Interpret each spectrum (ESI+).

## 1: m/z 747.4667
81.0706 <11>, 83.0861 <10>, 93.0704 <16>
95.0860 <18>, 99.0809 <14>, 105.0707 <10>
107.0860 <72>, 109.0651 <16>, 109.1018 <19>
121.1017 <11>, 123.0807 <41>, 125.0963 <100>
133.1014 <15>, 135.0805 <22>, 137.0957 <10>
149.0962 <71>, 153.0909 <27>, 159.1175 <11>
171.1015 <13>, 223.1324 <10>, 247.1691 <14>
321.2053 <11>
Best ion formula, uncertain: C42H67O11+. A better scan would help confirm this. Estimated probability 0.78. Observed at 785 s.
Annotated peaks: m/z 247.1691 C16H23O2+; m/z 223.1324 C13H19O3+; m/z 171.1015 C9H15O3+; m/z 159.1175 C12H15+; m/z 153.0909 C9H13O2+; m/z 149.0962 C10H13O+; m/z 137.0957 C9H13O+; m/z 135.0805 C9H11O+; m/z 133.1014 C10H13+; m/z 125.0963 C8H13O+; m/z 123.0807 C8H11O+; m/z 121.1017 C9H13+; m/z 109.1018 C8H13+; m/z 109.0651 C7H9O+; m/z 107.0860 C8H11+; m/z 105.0707 C8H9+; m/z 99.0809 C6H11O+; m/z 95.0860 C7H11+; m/z 93.0704 C7H9+; m/z 83.0861 C6H11+; m/z 81.0706 C6H9+

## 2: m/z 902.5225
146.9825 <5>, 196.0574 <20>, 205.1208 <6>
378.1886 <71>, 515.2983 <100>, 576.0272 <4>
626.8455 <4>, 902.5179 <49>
C47H77NNaO14+; most likely C47H77NO14 as [M+Na]+. No structure assigned. Estimated probability 0.76. Observed at 787 s.
Annotated peaks: m/z 902.5179 C47H77NNaO14+ precursor; m/z 515.2983 C28H44NaO7+; m/z 378.1886 C18H29NNaO6+; m/z 205.1208 C11H18NaO2+

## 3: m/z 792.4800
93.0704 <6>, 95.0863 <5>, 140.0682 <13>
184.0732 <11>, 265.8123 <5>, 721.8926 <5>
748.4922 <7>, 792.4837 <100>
Best ion formula, uncertain: C43H71NO10P+. Estimated probability 0.61. Observed at 785 s.
Annotated peaks: m/z 792.4837 C43H71NO10P+ precursor; m/z 748.4922 C42H71NO8P+ (loss of CO2); m/z 184.0732 C5H15NO4P+; m/z 95.0863 C7H11+; m/z 93.0704 C7H9+

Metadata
MS platform: Q Exactive
Extract: methanol
Run type: medium control
Dataset: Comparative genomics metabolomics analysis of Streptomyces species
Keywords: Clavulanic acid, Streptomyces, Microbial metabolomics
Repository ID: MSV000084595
